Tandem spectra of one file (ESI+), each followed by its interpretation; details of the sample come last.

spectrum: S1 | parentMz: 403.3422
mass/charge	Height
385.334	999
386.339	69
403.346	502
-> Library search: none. Candidate ion formulas, none certain: C24H43N4O+ (57% of fragment height). The first would be C24H42N4O as [M+H]+. Retention time: 212 s.

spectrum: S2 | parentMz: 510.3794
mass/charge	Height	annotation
95.082	70
104.106	90
119.029	64
142.026	143	C6H6O4+•
151.143	64
153.053	454
184.072	166	C9H12O4+•
207.208	60
209.117	999	C12H17O3+
217.122	227	C14H17O2+
251.122	107
369.341	171	C26H43N+•
369.359	137
417.334	215	C27H45O3+ (loss of C2H7NO3)
433.333	971	C27H45O4+ (loss of C2H7NO2)
459.343	586
475.347	289
492.344	145	C29H48O6+•
-> Tentative composition C29H52NO6+. Retention time: 213 s.

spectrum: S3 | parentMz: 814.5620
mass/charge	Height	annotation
184.073	125	C5H15NO4P+
413.264	7
796.552	222	C44H79NO9P+ (loss of H2O)
814.564	999	precursor
-> Tentative composition C44H81NO10P+. Class: Glycerophospholipids. Retention time: 225 s.

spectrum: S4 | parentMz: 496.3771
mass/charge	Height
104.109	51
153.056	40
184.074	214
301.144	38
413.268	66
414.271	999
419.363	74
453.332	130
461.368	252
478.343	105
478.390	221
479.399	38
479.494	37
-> Tentative composition C25H55NO6P+. Retention time: 238 s.

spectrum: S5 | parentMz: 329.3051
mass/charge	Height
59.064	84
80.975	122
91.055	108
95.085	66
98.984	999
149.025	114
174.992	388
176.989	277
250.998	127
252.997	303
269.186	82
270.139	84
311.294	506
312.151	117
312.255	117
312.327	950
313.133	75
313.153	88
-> C20H41O3+; most likely C20H40O3 as [M+H]+. No structure assigned. Retention time: 239 s.

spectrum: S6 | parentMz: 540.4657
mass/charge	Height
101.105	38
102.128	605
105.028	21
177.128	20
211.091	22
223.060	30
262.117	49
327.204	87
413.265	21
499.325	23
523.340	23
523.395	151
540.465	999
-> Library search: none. Candidate ion formulas, none certain: C32H62NO5+ (41% of fragment height). Low-mass fragments fit 102.128 C6H16N+. Retention time: 245 s.

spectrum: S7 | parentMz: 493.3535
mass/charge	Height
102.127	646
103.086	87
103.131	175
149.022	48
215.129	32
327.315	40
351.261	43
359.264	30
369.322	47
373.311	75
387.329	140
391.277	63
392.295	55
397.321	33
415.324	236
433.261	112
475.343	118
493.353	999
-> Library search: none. Formula: undetermined. Losses from the precursor: H2O to 475.343. Low-mass fragments fit 103.086 C4H11N2O+, 102.127 C6H16N+. Retention time: 254 s.

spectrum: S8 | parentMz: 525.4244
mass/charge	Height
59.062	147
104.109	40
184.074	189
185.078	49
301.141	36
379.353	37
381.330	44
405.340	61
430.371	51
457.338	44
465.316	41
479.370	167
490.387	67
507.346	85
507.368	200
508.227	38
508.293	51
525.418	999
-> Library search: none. Formula: undetermined. Losses from the precursor: H2O + NH3 to 490.387. Retention time: 273 s.

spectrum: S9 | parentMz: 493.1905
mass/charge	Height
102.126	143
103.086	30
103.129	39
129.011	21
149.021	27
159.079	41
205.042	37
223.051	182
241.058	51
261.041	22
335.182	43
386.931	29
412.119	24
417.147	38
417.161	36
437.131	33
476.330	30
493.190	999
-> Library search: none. Formula: undetermined. Low-mass fragments fit 103.086 C4H11N2O+. Retention time: 280 s.

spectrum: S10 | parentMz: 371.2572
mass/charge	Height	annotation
59.062	54
129.054	39	C6H9O3+
133.102	34	C10H13+
143.085	36	C11H11+
147.117	58	C11H15+
159.114	78
199.151	33
253.196	210	C19H25+ (loss of C5H10O3)
254.207	120
268.974	38
271.201	87
293.223	32
307.242	95	C23H31+ (loss of CH2O2 + H2O)
311.202	31	C21H27O2+ (loss of C3H8O)
325.249	45
335.242	121
353.248	760	C24H33O2+ (loss of H2O)
371.259	999	precursor
-> Tentative composition C24H35O3+. Retention time: 294 s.

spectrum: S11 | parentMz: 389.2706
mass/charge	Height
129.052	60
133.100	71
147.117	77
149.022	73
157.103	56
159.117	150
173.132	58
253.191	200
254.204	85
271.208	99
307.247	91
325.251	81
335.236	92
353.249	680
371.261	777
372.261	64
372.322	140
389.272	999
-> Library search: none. Formula: undetermined. Losses from the precursor: 2 H2O to 353.249, 3 H2O to 335.236. Low-mass fragments fit 173.132 C13H17+, 159.117 C12H15+, 147.117 C11H15+. Retention time: 294 s.

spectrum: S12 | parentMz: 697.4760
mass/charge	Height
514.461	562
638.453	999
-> Tentative composition C37H71NaO8P+. This ion alone may not settle the call. Retention time: 306 s.

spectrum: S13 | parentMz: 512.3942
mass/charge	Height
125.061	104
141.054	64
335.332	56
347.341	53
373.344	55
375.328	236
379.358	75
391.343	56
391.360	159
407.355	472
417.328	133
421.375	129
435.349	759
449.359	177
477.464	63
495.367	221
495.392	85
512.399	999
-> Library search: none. Formula: undetermined. Losses from the precursor: NH3 to 495.367. Low-mass fragments fit 125.061 C7H9O2+. Retention time: 308 s.

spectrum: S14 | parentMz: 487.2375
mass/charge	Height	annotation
147.019	81
305.031	36
361.097	81	C15H23O6P2+ (loss of C9H18)
417.159	999	C19H31O6P2+ (loss of C5H10)
427.358	47
445.375	76
487.240	482	precursor
-> C24H41O6P2+; most likely C24H40O6P2 as [M+H]+. No structure assigned. Retention time: 312 s.
Structure candidates for C24H40O6P2 [M+H]+, most likely first: CC(C)(C)COP1OCC2(CO1)COP(Oc1ccc(C(C)(C)C)cc1C(C)(C)C)OC2 (in silico) (0.20); something else (0.80)

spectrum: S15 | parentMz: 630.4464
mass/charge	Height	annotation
104.109	19
146.982	19	C2H5NaO4P+
341.267	14
352.357	104	C23H46NO+
373.106	12
527.354	18
571.372	276	C29H57NaO7P+ (loss of C3H9N)
630.447	999	precursor
-> Tentatively the lipid LPC 24:0 (C32H66NO7P, [M+Na]+). This ion alone may not settle the call. Retention time: 312 s.

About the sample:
Sample origin: Mus musculus
Sample: strain: C57BL/6; time: 24 weeks of age; treatment: high-fat diet plus streptozotocin; material: plasma
Data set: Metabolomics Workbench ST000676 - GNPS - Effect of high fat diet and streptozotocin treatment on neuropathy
